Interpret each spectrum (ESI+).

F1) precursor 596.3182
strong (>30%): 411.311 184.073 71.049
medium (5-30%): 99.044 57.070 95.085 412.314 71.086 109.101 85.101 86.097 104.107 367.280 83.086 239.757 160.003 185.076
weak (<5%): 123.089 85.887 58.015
A weak lead: PS 21:1;O, C27H50NO11P, [M+H]+. Confidence 0.88. Retention time: 6.5 min.
Peak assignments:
- 411.311 C24H43O5+
- 184.073 C5H15NO4P+
- 109.101 C8H13+
- 104.107 C5H14NO+
- 99.044 C5H7O2+
- 95.085 C7H11+
- 86.097 C5H12N+
- 85.101 C6H13+
- 83.086 C6H11+
- 71.086 C5H11+
- 71.049 C4H7O+
- 57.070 C4H9+

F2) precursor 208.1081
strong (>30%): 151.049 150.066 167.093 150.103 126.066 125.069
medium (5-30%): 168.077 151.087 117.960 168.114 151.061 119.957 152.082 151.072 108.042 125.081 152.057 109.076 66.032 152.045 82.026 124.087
Composition C10H14N3O2+; not identified further. Another ion of the same compound would help confirm this. Retention time: 11.7 min.

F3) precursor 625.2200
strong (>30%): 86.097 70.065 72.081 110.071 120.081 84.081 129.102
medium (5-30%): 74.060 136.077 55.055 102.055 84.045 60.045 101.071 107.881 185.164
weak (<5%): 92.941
Formula candidates: C23H37N4O16+ (score 0.55, explains 83%). If right, neutral C23H36N4O16, [M+H]+. If C23H37N4O16+: fragments: 185.164 C10H21N2O+, 136.077 C8H10NO+, 129.102 C6H13N2O+, 120.081 C8H10N+, 110.071 C5H8N3+, 102.055 C4H8NO2+, 101.071 C4H9N2O+, 86.097 C5H12N+, 84.081 C5H10N+, 84.045 C4H6NO+, 74.060 C3H8NO+, 72.081 C4H10N+, 70.065 C4H8N+, 60.045 C2H6NO+, 55.055 C4H7+. Retention time: 4.5 min.

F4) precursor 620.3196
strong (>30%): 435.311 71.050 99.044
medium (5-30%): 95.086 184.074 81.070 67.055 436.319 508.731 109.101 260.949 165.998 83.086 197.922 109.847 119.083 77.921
Ion formula probably C29H51NO11P+. Another ion of the same compound would help confirm this. Confidence 0.71. Retention time: 6.1 min.
Peak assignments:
- 436.319 C22H47NO5P+
- 435.311 C26H43O5+
- 184.074 C5H15NO4P+
- 165.998 C3H4NO7+
- 109.101 C8H13+
- 99.044 C5H7O2+
- 95.086 C7H11+
- 83.086 C6H11+
- 81.070 C6H9+
- 71.050 C4H7O+
- 67.055 C5H7+

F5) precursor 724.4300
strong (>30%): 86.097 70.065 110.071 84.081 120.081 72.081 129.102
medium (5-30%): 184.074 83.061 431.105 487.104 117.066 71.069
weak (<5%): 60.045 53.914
By mass alone: 129.102 C6H13N2O+, 120.081 C8H10N+, 117.066 C4H9N2O2+, 110.071 C5H8N3+, 86.097 C5H12N+, 84.081 C5H10N+, 83.061 C4H7N2+, 72.081 C4H10N+, 70.065 C4H8N+. Commonly read as 120.081 (phenylalanine immonium), 110.071 (histidine immonium), 84.081 (lysine or pipecolate immonium), though other structures fit. Retention time: 4.5 min.

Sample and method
Species: Mus musculus
Instrument: Q Exactive
Preparation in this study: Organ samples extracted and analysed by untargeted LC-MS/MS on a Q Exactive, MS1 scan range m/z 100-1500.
Sample metadata: sex: female
Title: ABX 3D Mouse Plates 22-28
